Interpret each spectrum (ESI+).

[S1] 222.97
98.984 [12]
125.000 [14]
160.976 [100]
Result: Reads as calcium adduct ion (CaC8H6NO2Cl+). RT = 9.0 min

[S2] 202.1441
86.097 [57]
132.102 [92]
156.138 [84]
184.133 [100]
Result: Low-mass fragments fit 156.138 C9H18NO+, 132.102 C6H14NO2+, 86.097 C5H12N+. Possible markers: 86.097 (leucine or isoleucine immonium). RT = 9.9 min

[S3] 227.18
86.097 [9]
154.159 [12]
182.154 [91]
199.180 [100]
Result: Not annotated. RT = 9.9 min

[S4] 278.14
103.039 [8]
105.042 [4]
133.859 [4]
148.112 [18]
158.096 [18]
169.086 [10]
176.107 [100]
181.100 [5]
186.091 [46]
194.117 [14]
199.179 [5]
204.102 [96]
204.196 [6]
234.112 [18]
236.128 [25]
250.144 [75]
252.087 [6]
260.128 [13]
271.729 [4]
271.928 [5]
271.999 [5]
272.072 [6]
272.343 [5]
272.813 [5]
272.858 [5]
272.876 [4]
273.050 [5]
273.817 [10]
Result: Low-mass fragments fit 169.086 C9H13O3+, 158.096 C11H12N+, 148.112 C10H14N+. RT = 9.6 min

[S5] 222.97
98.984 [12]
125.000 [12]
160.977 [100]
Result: Reads as calcium adduct ion (CaC8H6NO2Cl+). RT = 9.6 min

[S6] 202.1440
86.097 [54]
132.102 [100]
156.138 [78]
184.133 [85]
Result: Low-mass fragments fit 156.138 C9H18NO+, 132.102 C6H14NO2+, 86.097 C5H12N+. Possible markers: 86.097 (leucine or isoleucine immonium). RT = 10.0 min

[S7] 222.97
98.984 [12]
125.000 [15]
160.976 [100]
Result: Reads as calcium adduct ion (CaC8H6NO2Cl+). RT = 8.8 min

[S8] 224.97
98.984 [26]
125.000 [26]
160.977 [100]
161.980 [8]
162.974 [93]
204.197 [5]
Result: Likely inorganic or metal-containing ion. RT = 10.1 min

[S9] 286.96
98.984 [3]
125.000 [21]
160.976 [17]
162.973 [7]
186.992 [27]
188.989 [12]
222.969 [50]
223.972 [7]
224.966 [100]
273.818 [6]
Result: Likely inorganic or metal-containing ion. RT = 9.2 min

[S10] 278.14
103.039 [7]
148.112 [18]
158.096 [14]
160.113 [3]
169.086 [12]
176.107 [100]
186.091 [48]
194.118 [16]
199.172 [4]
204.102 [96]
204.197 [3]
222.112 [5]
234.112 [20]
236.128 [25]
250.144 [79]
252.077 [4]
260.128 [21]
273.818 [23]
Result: Low-mass fragments fit 169.086 C9H13O3+, 158.096 C11H12N+, 148.112 C10H14N+. RT = 9.7 min

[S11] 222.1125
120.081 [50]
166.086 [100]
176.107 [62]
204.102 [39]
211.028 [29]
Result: Low-mass fragments fit 166.086 C9H12NO2+, 120.081 C8H10N+. Possible markers: 120.081 (phenylalanine immonium). RT = 9.2 min

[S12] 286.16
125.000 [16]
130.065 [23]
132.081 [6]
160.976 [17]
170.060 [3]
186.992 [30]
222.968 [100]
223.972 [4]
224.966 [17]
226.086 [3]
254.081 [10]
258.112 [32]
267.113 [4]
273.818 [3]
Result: Low-mass fragments fit 130.065 C9H8N+. Possible markers: 130.065 (indole methylene). RT = 8.8 min

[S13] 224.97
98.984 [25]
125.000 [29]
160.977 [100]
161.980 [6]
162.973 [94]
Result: Likely inorganic or metal-containing ion. RT = 9.4 min

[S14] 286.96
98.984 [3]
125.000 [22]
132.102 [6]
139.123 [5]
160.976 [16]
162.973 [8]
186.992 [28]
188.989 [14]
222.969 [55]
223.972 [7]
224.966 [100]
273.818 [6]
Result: Likely inorganic or metal-containing ion. RT = 9.4 min

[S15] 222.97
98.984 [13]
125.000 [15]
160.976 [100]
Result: Reads as calcium adduct ion (CaC8H6NO2Cl+). RT = 9.8 min

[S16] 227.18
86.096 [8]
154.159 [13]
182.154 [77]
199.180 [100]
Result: No annotation. RT = 9.8 min

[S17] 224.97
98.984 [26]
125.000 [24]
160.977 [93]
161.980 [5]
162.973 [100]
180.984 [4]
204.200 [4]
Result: Likely inorganic or metal-containing ion. RT = 9.3 min

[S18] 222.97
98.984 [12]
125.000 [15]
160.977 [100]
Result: Reads as calcium adduct ion (CaC8H6NO2Cl+). RT = 8.8 min

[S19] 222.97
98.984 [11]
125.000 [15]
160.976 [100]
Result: Reads as calcium adduct ion (CaC8H6NO2Cl+). RT = 8.9 min

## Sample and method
Study organism: Bacteria
Mass spectrometer: LTQ Orbitrap
Preparation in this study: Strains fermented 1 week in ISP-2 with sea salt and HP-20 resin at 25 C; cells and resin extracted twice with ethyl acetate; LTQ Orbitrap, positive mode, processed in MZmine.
Strain: isolate KP136
Method: LTQ Orbitrap positive mode
Material: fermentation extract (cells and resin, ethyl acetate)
Medium: ISP-2 broth with sea salt
Data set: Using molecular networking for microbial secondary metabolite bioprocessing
